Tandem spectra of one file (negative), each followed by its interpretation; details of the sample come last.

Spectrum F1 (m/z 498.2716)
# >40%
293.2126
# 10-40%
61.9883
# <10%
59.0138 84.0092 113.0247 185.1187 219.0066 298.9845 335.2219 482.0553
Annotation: Low-mass fragments fit 113.0247 C5H5O3-, 84.0092 C3H2NO2-, 59.0138 C2H3O2-. Collision energy 27.5.

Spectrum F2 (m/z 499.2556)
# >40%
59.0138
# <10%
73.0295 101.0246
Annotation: Candidate ion formulas, none certain: C25H39O10- (100% of fragment height); C26H43O5S2- (100% of fragment height). If right, neutral C25H40O10, [M-H]-. If C25H39O10-: main product ions: 101.0246 C4H5O3-, 73.0295 C3H5O2-, 59.0138 C2H3O2-. Collision energy 27.5.

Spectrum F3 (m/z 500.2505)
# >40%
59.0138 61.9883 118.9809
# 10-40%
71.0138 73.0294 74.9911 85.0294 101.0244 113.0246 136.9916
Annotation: Low-mass fragments fit 113.0246 C5H5O3-, 101.0244 C4H5O3-, 85.0294 C4H5O2-, 73.0294 C3H5O2-, 71.0138 C3H3O2-, 59.0138 C2H3O2-. Often a marker: 113.0246 (hexuronic acid or hexose fragment); isomers are possible. Candidate ion formulas, none certain: C25H42NO5S2- (92% of fragment height). Collision energy 27.5.

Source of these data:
Organism listed for the study: Leonurus japonicus
Instrument: Q Exactive
Dataset: Reference metabolome of Leonurus japonicus, several tissues, redundant spectra removed
